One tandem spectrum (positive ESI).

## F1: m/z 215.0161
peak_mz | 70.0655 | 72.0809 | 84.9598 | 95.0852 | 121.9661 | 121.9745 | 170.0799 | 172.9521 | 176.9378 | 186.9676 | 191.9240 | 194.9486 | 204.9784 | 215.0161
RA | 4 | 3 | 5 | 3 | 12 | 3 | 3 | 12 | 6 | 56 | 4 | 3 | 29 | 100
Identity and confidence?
Reads as inorganic or metal-containing ion. Confidence 0.80. Retention time: 321 s.

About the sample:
Organism: Solanum lycopersicum
MS platform: Q Exactive
Study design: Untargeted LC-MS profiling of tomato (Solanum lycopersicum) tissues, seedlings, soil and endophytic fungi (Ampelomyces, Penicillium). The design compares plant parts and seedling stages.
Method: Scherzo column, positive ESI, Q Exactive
Material: Stem
Extract: methanol-water (1:1)
Project: Tomato Endophyte Positive Mode
Repository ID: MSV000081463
